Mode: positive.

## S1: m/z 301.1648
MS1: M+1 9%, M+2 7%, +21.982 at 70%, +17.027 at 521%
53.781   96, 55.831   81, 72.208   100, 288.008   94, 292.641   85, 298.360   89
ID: The ion is C15H25O6+. This ion alone may not settle the call. Much of the strong signal is not assigned to this ion. tR 1698 s. Collision energy 30.

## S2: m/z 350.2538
50.875   68, 67.191   56, 99.044   69 [C5H7O2+], 111.080   100 [C7H11O+], 115.076   63 [C6H11O2+]
ID: Ion formula probably C17H36NO6+. Estimated probability 0.79. The spectrum may be mixed. tR 1698 s. Collision energy 30.

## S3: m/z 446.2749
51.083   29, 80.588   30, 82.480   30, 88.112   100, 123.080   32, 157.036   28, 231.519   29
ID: Ion formula probably C22H40NO8+. A better scan would help confirm this. The spectrum may be mixed. tR 1698 s. Collision energy 30.

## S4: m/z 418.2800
74.096   99 [C4H12N+], 88.112   100 [C5H14N+], 95.966   48, 97.065   70 [C6H9O+], 99.044   50 [C5H7O2+], 113.060   50 [C6H9O2+], 171.103   49 [C12H13N+•], 275.802   53, 300.223   59
ID: Ion formula probably C21H40NO7+. A better scan would help confirm this. Estimated probability 0.84. The spectrum may be mixed. tR 1698 s. Collision energy 30.

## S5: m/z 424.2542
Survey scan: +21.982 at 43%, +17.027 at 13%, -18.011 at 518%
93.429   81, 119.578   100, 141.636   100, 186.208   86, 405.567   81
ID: Ion formula probably C19H38NO9+. This ion alone may not settle the call. Much of the strong signal is not assigned to this ion. tR 1699 s. Collision energy 30.

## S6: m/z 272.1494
66.297   30, 71.585   28, 73.269   27, 97.184   29, 111.044   68 [C6H7O2+], 167.107   100 [C10H15O2+], 255.124   43
ID: Likely formula C13H18O5 ([M+NH4]+, ion C13H22NO5+). Estimated probability 0.93. The spectrum may be mixed. tR 1699 s. Collision energy 30.

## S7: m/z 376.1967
72.007   32, 88.112   100, 97.065   65 [C6H9O+], 99.032   33, 101.060   46 [C5H9O2+], 113.060   64 [C6H9O2+], 115.945   33, 123.081   45 [C8H11O+]
ID: Ion formula probably C17H30NO8+. A better scan would help confirm this. Estimated probability 0.84. The spectrum may be mixed. tR 1699 s. Collision energy 30.

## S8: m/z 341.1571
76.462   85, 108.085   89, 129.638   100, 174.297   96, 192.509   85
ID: The ion is C15H26NaO7+. This ion alone may not settle the call. Much of the strong signal is not assigned to this ion. The spectrum may be mixed. tR 1699 s. Collision energy 30.

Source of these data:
Mass spectrometer: Thermo Orbitrap ID-X Tribrid
Run type: pooled QC
Method: positive mode lipidomics, C18
Sample: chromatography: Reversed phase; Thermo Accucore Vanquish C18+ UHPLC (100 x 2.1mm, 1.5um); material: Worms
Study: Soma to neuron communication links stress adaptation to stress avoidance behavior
